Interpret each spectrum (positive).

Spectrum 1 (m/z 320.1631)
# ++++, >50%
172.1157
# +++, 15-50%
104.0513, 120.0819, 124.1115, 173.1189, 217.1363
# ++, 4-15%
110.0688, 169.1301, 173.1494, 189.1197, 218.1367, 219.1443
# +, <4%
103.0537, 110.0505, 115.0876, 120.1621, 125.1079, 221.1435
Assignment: Fragments with one fitting formula: 120.0819 C8H10N+. Candidate ion formulas, none certain: C13H26N3O4S+ (score 0.10, explains 64%). Retention time: 1.1 min.

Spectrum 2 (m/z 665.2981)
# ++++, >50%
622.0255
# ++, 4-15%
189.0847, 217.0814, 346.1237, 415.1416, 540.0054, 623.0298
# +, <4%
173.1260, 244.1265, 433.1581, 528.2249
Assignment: C26H45N6O14+; most likely C26H44N6O14 as [M+H]+. No structure assigned. Much of the strong signal is not assigned to this ion. Retention time: 1.1 min.

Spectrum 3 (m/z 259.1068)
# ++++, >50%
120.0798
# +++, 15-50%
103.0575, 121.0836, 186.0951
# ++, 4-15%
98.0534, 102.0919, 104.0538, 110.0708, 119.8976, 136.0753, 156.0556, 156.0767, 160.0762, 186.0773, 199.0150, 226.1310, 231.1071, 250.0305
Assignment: Ion formula probably C14H15N2O3+. This ion alone may not settle the call. Estimated probability 0.67. Retention time: 1.2 min.
Peak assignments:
160.0762 C10H10NO+ (loss of C4H5NO2)
136.0753 C8H10NO+ (loss of C6H5NO2)
120.0798 C8H10N+ (loss of C6H5NO3)

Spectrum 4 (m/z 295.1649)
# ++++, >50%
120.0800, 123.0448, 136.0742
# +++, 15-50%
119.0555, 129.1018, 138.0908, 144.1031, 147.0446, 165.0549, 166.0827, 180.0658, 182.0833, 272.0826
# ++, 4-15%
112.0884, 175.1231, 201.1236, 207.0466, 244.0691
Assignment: C15H23N2O4+; most likely C15H22N2O4 as [M+H]+. No structure assigned. Likely class: Carboxylic acids and derivatives. Estimated probability 0.84. Retention time: 1.2 min.
Peak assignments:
201.1236 C9H17N2O3+ (loss of C6H6O)
180.0658 C9H10NO3+ (loss of C6H13NO)
175.1231 C11H15N2+ (loss of C4H8O4)
165.0549 C9H9O3+ (loss of C6H14N2O)
147.0446 C9H7O2+ (loss of C6H16N2O2)
144.1031 C7H14NO2+ (loss of C8H9NO2)
138.0908 C8H12NO+ (loss of C7H11NO3)
129.1018 C6H13N2O+ (loss of C9H10O3)
123.0448 C7H7O2+ (loss of C8H16N2O2)
120.0800 C8H10N+ (loss of C7H13NO4)
Possible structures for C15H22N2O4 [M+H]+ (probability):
2-(6-aminohexanoylamino)-3-(4-hydroxyphenyl)propanoic acid, NCCCCCC(=O)NC(Cc1ccc(O)cc1)C(=O)O, p=0.30
2-(5-aminohexanoylamino)-3-(4-hydroxyphenyl)propanoic acid, CC(N)CCCC(=O)NC(Cc1ccc(O)cc1)C(=O)O, p=0.08
H-Leu-Tyr-OH, CC(C)CC(N)C(=O)NC(Cc1ccc(O)cc1)C(=O)O, p=0.05
Ile-Tyr, CCC(C)C(N)C(=O)NC(Cc1ccc(O)cc1)C(=O)O, p=0.05
something else, p=0.52

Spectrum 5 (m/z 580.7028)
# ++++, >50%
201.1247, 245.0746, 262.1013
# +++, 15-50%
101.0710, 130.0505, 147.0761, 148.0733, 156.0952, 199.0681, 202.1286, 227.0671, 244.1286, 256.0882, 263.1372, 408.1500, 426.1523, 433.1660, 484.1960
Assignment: Fragments with one fitting formula: 147.0761 C5H11N2O3+, 130.0505 C5H8NO3+, 101.0710 C4H9N2O+. Retention time: 1.2 min.

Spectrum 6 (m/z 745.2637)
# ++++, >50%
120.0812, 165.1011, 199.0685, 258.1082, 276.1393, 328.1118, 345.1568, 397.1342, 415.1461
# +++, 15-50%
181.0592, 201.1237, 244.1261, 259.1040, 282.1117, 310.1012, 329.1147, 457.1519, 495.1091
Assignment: Fragments with one fitting formula: 120.0812 C8H10N+. Retention time: 1.3 min.

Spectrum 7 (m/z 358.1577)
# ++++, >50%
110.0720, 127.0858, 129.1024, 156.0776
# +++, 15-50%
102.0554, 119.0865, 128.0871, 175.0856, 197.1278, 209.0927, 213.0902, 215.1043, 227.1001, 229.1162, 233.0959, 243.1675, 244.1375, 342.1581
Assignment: Neutral losses: C5H7NO3 to 229.1162. Fragments with one fitting formula: 119.0865 C9H11+, 102.0554 C4H8NO2+. Retention time: 1.3 min.

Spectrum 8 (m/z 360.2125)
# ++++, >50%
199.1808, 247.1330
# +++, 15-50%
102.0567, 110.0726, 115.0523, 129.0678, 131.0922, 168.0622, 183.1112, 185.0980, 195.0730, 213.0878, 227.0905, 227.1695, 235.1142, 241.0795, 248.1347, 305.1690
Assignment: Unknown. Retention time: 1.4 min.

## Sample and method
Acquired on: maXis
Run type: medium control
Method: C18 reversed phase, ESI positive, maXis Q-TOF
Project: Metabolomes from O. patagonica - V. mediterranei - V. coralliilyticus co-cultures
Keywords: Coral, vibrio, Coral bleaching
